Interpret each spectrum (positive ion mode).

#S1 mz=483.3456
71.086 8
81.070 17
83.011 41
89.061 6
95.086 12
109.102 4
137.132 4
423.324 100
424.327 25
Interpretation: C29H48NaO4+; most likely C29H48O4 as [M+Na]+. No structure assigned. Confidence 0.86. Retention time: 415 s.
Fragment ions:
  71.086 C5H11+
  81.070 C6H9+
  83.011 C2H4NaO2+
  95.086 C7H11+
  109.102 C8H13+
  137.132 C10H17+
  423.324 C27H44NaO2+ (C2H4O2 lost)
Possible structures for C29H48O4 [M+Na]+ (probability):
  CCC1C(OC(C)=O)C2C3CCC(C(C)CCC(=O)OC)C3(C)CCC2C2(C)CCCCC12, p=0.06
  CC(=O)OC1CCC2(C)C3CCC4(C)C(C(C)CCCC(C)C)CCC4C3CC(=O)C2(O)C1, p=0.06
  COC(=O)CCCCC(C)C1CCC2C3CCC4CC(OC(C)=O)CCC4(C)C3CCC12C, p=0.06
  something else, p=0.82

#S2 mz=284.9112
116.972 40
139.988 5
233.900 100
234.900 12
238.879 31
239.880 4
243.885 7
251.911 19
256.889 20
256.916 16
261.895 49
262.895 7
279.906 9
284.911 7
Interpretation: Reads as inorganic or metal-containing ion. Confidence 0.80. Retention time: 416 s.

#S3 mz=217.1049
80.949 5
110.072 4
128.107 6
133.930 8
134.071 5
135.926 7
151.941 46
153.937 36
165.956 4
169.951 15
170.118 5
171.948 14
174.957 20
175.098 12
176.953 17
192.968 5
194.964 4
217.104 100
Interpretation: Low-mass fragments fit 134.071 C7H8N3+, 110.072 C5H8N3+. No formula scored well. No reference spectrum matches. Retention time: 416 s.

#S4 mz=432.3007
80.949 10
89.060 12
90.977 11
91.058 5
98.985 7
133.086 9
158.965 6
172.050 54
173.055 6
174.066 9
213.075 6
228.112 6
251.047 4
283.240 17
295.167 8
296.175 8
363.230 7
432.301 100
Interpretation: Low-mass fragments fit 133.086 C6H13O3+, 89.060 C4H9O2+. Commonly read as 133.086 (polyethylene glycol unit), 89.060 (polyethylene glycol unit), though other structures fit. No formula scored well. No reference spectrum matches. Retention time: 418 s.

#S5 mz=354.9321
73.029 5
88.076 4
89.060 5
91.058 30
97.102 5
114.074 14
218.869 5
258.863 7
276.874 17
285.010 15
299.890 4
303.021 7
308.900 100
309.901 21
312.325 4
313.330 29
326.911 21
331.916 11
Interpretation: Reads as inorganic or metal-containing ion. Confidence 0.80. Retention time: 421 s.

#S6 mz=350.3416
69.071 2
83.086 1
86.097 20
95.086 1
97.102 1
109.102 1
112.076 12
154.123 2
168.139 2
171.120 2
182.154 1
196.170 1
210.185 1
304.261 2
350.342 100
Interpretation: Likely the lipid FA 18:1 amide of piperidine (C23H43NO, [M+H]+). Confidence 0.83. Retention time: 422 s.
Fragment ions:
  69.071 C5H9+
  83.086 C6H11+
  86.097 C5H12N+
  95.086 C7H11+
  97.102 C7H13+
  109.102 C8H13+
  112.076 C6H10NO+
  154.123 C9H16NO+
  168.139 C10H18NO+
  182.154 C11H20NO+
  196.170 C12H22NO+
  210.185 C13H24NO+
  350.342 C23H44NO+ precursor

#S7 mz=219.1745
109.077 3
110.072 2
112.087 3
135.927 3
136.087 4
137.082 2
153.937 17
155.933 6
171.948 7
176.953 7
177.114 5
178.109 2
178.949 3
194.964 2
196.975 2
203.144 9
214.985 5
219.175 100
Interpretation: Best ion formula, uncertain: C15H23O+. Retention time: 423 s.

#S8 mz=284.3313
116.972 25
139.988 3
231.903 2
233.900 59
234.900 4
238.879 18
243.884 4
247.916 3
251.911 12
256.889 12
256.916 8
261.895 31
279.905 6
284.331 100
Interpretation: Reads as inorganic or metal-containing ion. Confidence 0.80. Retention time: 423 s.

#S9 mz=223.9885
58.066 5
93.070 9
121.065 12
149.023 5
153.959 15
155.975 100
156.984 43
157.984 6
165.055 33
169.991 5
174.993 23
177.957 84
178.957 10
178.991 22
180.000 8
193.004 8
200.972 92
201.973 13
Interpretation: Reads as inorganic or metal-containing ion. Confidence 0.80. Retention time: 423 s.

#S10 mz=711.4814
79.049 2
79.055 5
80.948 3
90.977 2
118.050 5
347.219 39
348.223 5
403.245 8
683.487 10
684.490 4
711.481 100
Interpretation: Best ion formula, uncertain: C41H68NaO8+. Confidence 0.66. Retention time: 427 s.
Fragment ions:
  79.055 C6H7+
  347.219 C19H32NaO4+
  683.487 C40H68NaO7+ (CO lost)
  711.481 C41H68NaO8+ precursor

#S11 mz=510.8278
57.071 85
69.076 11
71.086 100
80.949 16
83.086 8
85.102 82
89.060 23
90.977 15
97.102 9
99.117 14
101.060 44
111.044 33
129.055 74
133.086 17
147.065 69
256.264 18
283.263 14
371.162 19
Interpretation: Low-mass fragments fit 129.055 C6H9O3+, 111.044 C6H7O2+, 101.060 C5H9O2+, 99.117 C7H15+, 97.102 C7H13+, 89.060 C4H9O2+, 85.102 C6H13+, 83.086 C6H11+, 71.086 C5H11+. Commonly read as 89.060 (polyethylene glycol unit), though other structures fit. No formula scored well. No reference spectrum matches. Retention time: 428 s.

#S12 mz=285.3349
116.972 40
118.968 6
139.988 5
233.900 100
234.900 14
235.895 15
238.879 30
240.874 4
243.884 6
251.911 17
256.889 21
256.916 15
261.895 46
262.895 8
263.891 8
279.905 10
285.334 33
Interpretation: Reads as inorganic or metal-containing ion. Confidence 0.80. Retention time: 428 s.

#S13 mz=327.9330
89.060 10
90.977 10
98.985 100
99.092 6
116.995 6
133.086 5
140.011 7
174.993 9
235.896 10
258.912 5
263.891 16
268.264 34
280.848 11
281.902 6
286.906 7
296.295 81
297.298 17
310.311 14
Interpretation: Low-mass fragments fit 99.092 C5H11N2+, 89.060 C4H9O2+. No formula scored well. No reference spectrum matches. Retention time: 428 s.

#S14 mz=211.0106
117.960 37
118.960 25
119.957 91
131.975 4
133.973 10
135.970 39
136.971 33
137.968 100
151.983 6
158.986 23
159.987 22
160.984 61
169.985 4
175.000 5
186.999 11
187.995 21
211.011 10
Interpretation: Reads as inorganic or metal-containing ion. Confidence 0.80. Retention time: 429 s.

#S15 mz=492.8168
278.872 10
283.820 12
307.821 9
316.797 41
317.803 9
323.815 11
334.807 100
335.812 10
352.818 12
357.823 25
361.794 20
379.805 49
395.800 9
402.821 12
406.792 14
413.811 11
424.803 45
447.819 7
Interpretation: Reads as inorganic or metal-containing ion. Confidence 0.80. Retention time: 429 s.

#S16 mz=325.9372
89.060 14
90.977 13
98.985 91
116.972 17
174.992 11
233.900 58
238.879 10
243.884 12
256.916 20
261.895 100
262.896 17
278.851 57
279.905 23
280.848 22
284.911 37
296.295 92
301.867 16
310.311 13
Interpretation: Reads as inorganic or metal-containing ion. Confidence 0.80. Retention time: 430 s.

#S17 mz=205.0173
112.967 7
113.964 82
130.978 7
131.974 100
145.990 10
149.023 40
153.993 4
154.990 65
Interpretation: Likely iron adduct ion: FeC7H9N4+. Confidence 0.86. Retention time: 430 s.

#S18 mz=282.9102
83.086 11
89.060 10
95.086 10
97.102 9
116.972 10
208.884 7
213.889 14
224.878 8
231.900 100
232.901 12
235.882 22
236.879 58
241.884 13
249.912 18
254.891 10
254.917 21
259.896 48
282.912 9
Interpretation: Reads as inorganic or metal-containing ion. Confidence 0.80. Retention time: 430 s.

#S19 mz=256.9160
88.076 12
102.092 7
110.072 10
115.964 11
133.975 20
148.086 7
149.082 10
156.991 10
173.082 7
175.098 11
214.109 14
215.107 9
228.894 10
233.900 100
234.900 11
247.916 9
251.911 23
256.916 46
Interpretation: No formula scored well. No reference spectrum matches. Retention time: 431 s.

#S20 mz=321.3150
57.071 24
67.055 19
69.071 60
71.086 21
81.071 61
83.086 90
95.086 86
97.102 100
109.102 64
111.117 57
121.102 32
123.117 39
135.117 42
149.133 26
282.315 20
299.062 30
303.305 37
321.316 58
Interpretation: Ion formula C22H41O+; adduct and structure open. This scan alone may not settle the call. Confidence 0.92. Retention time: 432 s.
Fragment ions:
  57.071 C4H9+
  67.055 C5H7+
  69.071 C5H9+
  71.086 C5H11+
  81.071 C6H9+
  83.086 C6H11+
  95.086 C7H11+
  97.102 C7H13+
  109.102 C8H13+
  111.117 C8H15+
  121.102 C9H13+
  123.117 C9H15+
  135.117 C10H15+
  149.133 C11H17+
  303.305 C22H39+ (H2O lost)
  321.316 C22H41O+ precursor

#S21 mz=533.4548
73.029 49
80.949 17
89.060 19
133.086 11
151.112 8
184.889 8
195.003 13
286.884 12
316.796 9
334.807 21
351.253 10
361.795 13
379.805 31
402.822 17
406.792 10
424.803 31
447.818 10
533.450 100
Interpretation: Low-mass fragments fit 89.060 C4H9O2+, 73.029 C3H5O2+. Commonly read as 89.060 (polyethylene glycol unit), though other structures fit. No formula scored well. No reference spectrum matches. Retention time: 432 s.

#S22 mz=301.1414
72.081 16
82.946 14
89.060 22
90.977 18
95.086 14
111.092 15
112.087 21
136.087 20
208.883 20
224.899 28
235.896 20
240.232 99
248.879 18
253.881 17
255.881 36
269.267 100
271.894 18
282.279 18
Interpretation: Best ion formula, uncertain: C16H22NaO4+. Possibly formed in the source. Retention time: 433 s.

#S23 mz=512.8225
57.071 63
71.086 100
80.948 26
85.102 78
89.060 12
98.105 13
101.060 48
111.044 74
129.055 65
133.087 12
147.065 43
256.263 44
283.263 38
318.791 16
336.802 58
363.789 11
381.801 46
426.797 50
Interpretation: Low-mass fragments fit 133.087 C6H13O3+, 111.044 C6H7O2+, 101.060 C5H9O2+, 89.060 C4H9O2+, 85.102 C6H13+, 71.086 C5H11+, 57.071 C4H9+. No formula scored well. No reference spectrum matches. Retention time: 433 s.

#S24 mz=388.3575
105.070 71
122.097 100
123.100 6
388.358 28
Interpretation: [M+H]+ of C26H45NO; a weak lead is N-(2-phenylethyl)octadecanamide, CCCCCCCCCCCCCCCCCC(=O)NCCc1ccccc1 or something close to it. This structure is predicted, not taken from a compound database. Confidence 0.68. Retention time: 433 s.
Fragment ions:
  105.070 C8H9+
  122.097 C8H12N+
  388.358 C26H46NO+ precursor
Possible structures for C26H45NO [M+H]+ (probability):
  N-(2-phenylethyl)octadecanamide, CCCCCCCCCCCCCCCCCC(=O)NCCc1ccccc1 (in silico), p=0.68
  something else, p=0.32

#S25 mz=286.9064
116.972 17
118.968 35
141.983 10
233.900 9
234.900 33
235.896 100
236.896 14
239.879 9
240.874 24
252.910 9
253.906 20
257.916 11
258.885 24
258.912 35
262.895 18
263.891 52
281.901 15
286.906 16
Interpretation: Reads as inorganic or metal-containing ion. Confidence 0.80. Retention time: 435 s.

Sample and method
Organism: Mus musculus
Instrument: Q Exactive Plus
Run details: strain: Neuro-2a; treatment: acetamiprid; material: cells
Project: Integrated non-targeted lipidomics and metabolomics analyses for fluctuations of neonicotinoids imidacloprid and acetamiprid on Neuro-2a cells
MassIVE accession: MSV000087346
